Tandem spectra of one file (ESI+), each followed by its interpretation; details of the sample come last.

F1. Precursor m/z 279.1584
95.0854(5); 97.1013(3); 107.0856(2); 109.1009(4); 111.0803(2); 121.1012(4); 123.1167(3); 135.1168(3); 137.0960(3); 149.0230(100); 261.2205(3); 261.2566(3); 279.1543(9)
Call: C16H23O4+; most likely C16H22O4 as [M+H]+. No structure assigned. Class: Benzene and substituted derivatives. (p = 0.96). Retention 2275 s.
Annotated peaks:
95.0854 C7H11+
109.1009 C8H13+
121.1012 C9H13+
149.0230 C8H5O3+
Chance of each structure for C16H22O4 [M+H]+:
0.30 Dibutyl phthalate, CCCCOC(=O)c1ccccc1C(=O)OCCCC
0.07 Diisobutyl phthalate, CC(C)COC(=O)c1ccccc1C(=O)OCC(C)C
0.05 MEHP, CCCCC(CC)COC(=O)c1ccccc1C(=O)O
0.58 something else

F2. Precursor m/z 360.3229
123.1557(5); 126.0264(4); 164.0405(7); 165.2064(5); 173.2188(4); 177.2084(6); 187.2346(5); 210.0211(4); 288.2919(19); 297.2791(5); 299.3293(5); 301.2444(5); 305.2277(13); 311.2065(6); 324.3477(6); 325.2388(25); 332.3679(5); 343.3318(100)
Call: The ion is C22H43NNaO+. Another ion of the same compound would help confirm this. Retention 2290 s.

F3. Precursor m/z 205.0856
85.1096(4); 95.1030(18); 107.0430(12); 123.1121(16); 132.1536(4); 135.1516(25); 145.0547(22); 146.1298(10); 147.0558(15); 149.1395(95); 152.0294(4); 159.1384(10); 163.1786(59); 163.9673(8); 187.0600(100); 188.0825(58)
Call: Ion formula probably C12H13O3+. This scan alone may not settle the call. Some main peaks are unassigned, so the spectrum may be mixed. Retention 2294 s.

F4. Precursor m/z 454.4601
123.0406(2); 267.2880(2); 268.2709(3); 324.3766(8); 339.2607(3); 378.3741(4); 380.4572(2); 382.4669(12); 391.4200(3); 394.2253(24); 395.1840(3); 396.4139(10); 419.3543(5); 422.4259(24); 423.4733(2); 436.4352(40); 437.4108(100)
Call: Ion formula probably C29H60NO2+. This scan alone may not settle the call. Some main peaks are unassigned, so the spectrum may be mixed. Retention 2270 s.

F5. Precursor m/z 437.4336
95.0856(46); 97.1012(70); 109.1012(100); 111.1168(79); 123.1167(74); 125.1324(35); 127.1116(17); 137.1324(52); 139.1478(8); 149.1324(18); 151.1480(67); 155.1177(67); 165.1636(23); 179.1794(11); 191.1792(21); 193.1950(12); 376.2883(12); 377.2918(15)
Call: C29H57O2+; most likely C29H56O2 as [M+H]+. No structure assigned. (p = 0.85). Retention 2248 s.
Annotated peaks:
95.0856 C7H11+
97.1012 C7H13+
109.1012 C8H13+
111.1168 C8H15+
123.1167 C9H15+
125.1324 C9H17+
127.1116 C8H15O+
137.1324 C10H17+
139.1478 C10H19+
149.1324 C11H17+
151.1480 C11H19+
165.1636 C12H21+
179.1794 C13H23+
191.1792 C14H23+
193.1950 C14H25+

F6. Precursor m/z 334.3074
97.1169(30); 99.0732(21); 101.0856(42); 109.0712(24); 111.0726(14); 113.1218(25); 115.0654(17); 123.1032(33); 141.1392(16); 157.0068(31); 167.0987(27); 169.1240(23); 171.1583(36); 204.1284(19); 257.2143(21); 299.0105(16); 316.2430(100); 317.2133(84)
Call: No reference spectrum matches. Formula: undetermined. Retention 2307 s.

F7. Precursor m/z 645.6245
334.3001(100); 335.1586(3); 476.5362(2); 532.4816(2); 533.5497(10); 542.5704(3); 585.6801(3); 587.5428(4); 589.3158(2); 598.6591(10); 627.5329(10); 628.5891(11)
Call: The ion is C40H82N2NaO2+. Another ion of the same compound would help confirm this. Retention 2319 s.

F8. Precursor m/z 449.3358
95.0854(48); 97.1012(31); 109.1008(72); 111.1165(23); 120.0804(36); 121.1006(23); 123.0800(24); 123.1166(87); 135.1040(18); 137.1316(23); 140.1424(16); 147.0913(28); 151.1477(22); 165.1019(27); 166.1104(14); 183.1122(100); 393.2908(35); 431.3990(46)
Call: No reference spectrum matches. Formula candidates: C26H45N2O4+ (score 0.67, explains 94%). If right, neutral C26H44N2O4, [M+H]+. Assuming C26H45N2O4+: fragments: 183.1122 C9H15N2O2+, 165.1019 C9H13N2O+, 151.1477 C11H19+, 147.0913 C9H11N2+, 140.1424 C9H18N+, 137.1316 C10H17+, 123.1166 C9H15+, 123.0800 C8H11O+, 121.1006 C9H13+, 120.0804 C8H10N+, 111.1165 C8H15+, 109.1008 C8H13+, 97.1012 C7H13+, 95.0854 C7H11+. Retention 2335 s.

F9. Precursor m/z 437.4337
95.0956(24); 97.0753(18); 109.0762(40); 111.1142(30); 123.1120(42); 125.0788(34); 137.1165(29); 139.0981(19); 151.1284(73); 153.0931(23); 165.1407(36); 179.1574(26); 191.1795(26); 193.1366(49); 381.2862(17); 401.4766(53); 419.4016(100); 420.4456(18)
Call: The ion is C29H57O2+. This scan alone may not settle the call. Some main peaks are unassigned, so the spectrum may be mixed. Retention 2315 s.

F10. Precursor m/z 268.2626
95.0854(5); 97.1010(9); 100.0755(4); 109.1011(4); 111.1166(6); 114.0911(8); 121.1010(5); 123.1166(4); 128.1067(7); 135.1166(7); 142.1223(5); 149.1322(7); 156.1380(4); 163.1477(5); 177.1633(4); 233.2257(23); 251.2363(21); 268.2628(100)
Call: A weak lead: FA 17:1 amide, C17H33NO, [M+H]+. (p = 0.63). Retention 2259 s.
Annotated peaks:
95.0854 C7H11+
97.1010 C7H13+
100.0755 C5H10NO+
109.1011 C8H13+
111.1166 C8H15+
114.0911 C6H12NO+
121.1010 C9H13+
123.1166 C9H15+
128.1067 C7H14NO+
135.1166 C10H15+
142.1223 C8H16NO+
156.1380 C9H18NO+
233.2257 C17H29+ (loss of H2O + NH3)
251.2363 C17H31O+ (loss of NH3)
268.2628 precursor

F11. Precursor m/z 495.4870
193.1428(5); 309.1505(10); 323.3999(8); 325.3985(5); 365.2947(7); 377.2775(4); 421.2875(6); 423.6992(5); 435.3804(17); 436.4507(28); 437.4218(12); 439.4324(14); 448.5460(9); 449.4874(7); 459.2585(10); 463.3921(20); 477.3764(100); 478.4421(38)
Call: Ion formula probably C31H63N2O2+. This scan alone may not settle the call. Some main peaks are unassigned, so the spectrum may be mixed. Retention 2262 s.

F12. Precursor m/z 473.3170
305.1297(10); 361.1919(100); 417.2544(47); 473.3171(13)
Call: C29H46O3P+; most likely C29H45O3P as [M+H]+. No structure assigned. Class: Benzene and substituted derivatives. (p = 0.70). Retention 2236 s.
Annotated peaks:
305.1297 C17H22O3P+
361.1919 C21H30O3P+
417.2544 C25H38O3P+ (loss of C4H8)
473.3171 precursor
Chance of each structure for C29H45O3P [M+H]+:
0.30 CC(C)(C)c1ccc(OP(C)(=O)Oc2ccc(C(C)(C)C)cc2C(C)(C)C)c(C(C)(C)C)c1
0.11 bis(2,4-ditert-butylphenyl) methyl phosphite, COP(Oc1ccc(C(C)(C)C)cc1C(C)(C)C)Oc1ccc(C(C)(C)C)cc1C(C)(C)C
0.04 Cc1cc(C(C)(C)C)c(OP(O)Oc2ccc(C(C)(C)C)cc2C(C)(C)C)c(C(C)(C)C)c1
0.03 Cc1cc(C(C)(C)C)cc(C(C)(C)C)c1OP(O)Oc1ccc(C(C)(C)C)cc1C(C)(C)C
0.52 something else

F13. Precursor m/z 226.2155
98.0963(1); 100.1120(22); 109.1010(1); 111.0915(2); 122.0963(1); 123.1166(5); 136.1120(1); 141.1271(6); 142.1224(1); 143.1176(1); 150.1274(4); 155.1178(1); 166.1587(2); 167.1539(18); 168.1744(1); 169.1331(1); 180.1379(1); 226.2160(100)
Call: Ion formula probably C14H28NO+. The call may need more than this one scan. (p = 0.84). Retention 2326 s.
Annotated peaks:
100.1120 C6H14N+
122.0963 C8H12N+
123.1166 C9H15+
141.1271 C9H17O+ (loss of C5H11N)
166.1587 C11H20N+ (loss of C3H8O)
168.1744 C11H22N+ (loss of C3H6O)
226.2160 precursor

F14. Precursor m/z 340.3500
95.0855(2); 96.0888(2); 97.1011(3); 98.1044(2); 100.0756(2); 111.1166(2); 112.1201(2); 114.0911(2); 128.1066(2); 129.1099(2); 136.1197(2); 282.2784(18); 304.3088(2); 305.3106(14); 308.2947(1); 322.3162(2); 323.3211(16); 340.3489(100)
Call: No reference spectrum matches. Formula: undetermined. Fragments with one fitting formula: 111.1166 C8H15+, 97.1011 C7H13+, 95.0855 C7H11+. Retention 2237 s.

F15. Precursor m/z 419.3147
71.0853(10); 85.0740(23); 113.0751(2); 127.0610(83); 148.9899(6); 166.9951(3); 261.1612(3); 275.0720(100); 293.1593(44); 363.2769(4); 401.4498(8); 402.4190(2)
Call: Ion formula probably C26H43O4+. This scan alone may not settle the call. Some main peaks are unassigned, so the spectrum may be mixed. Retention 2237 s.

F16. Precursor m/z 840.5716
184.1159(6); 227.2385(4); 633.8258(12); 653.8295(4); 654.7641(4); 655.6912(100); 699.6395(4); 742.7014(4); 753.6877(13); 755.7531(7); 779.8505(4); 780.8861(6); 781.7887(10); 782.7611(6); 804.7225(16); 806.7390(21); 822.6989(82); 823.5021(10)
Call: Ion formula probably C46H83NO10P+. Some main peaks are unassigned, so the spectrum may be mixed. Retention 2288 s.

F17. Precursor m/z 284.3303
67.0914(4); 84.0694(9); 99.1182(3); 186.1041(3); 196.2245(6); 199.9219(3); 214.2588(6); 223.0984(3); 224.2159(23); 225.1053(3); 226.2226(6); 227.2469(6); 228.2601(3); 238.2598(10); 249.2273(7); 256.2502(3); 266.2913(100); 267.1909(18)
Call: Ion formula probably C19H42N+. Some main peaks are unassigned, so the spectrum may be mixed. Retention 2322 s.

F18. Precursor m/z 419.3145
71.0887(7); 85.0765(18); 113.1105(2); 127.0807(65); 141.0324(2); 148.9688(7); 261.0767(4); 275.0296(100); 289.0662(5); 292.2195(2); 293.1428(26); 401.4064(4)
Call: The ion is C26H43O4+. This scan alone may not settle the call. Some main peaks are unassigned, so the spectrum may be mixed. Retention 2297 s.

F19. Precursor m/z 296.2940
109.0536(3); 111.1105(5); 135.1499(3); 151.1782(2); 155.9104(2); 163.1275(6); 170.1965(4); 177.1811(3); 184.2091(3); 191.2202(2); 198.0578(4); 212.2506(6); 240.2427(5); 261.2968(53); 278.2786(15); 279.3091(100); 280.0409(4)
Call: Ion formula probably C19H38NO+. This scan alone may not settle the call. Some main peaks are unassigned, so the spectrum may be mixed. Retention 2264 s.

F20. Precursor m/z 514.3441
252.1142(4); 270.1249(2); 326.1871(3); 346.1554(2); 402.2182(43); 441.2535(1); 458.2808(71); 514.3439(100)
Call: Ion formula probably C31H49NO3P+. Another ion of the same compound would help confirm this. (p = 0.65). Retention 2231 s.
Annotated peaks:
326.1871 C17H29NO3P+
402.2182 C23H33NO3P+
458.2808 C27H41NO3P+ (loss of C4H8)
514.3439 precursor

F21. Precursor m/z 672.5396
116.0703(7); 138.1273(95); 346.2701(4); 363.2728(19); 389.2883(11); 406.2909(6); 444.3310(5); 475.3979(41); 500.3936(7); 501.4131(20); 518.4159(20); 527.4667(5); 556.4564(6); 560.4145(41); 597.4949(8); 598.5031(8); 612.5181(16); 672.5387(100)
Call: Reads as inorganic or metal-containing ion. This scan alone may not settle the call. (p = 0.74). Retention 2271 s.

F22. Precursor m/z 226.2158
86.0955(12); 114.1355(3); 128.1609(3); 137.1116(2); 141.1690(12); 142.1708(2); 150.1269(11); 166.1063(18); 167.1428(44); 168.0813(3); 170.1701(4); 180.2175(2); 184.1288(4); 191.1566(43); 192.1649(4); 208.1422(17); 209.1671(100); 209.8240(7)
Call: Ion formula probably C14H28NO+. Some main peaks are unassigned, so the spectrum may be mixed. Retention 2258 s.

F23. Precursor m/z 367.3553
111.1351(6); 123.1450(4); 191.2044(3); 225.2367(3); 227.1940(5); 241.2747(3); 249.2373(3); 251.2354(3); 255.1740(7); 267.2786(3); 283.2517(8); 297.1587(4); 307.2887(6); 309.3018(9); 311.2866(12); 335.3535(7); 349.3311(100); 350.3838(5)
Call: The ion is C24H47O2+. This scan alone may not settle the call. Some main peaks are unassigned, so the spectrum may be mixed. Retention 2325 s.

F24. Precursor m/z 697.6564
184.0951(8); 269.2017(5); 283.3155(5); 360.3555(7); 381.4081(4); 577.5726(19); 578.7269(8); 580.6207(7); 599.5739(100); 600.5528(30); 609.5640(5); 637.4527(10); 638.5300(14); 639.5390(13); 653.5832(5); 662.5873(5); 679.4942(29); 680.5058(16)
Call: Ion formula probably C44H86N2NaO2+. Another ion of the same compound would help confirm this. (p = 0.69). Retention 2243 s.
Annotated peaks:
381.4081 C26H53O+
577.5726 C42H73+

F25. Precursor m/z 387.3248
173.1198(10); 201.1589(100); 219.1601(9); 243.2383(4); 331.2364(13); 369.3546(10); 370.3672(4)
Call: Ion formula probably C24H44NaO2+. Another ion of the same compound would help confirm this. Some main peaks are unassigned, so the spectrum may be mixed. Retention 2355 s.

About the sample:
Organism: Homo sapiens
Acquired on: LTQ Orbitrap Velos
Time: 48 h
Method: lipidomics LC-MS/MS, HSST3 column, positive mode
Material: primary lung fibroblasts
Treatment: icMERS-CoV infection
Project: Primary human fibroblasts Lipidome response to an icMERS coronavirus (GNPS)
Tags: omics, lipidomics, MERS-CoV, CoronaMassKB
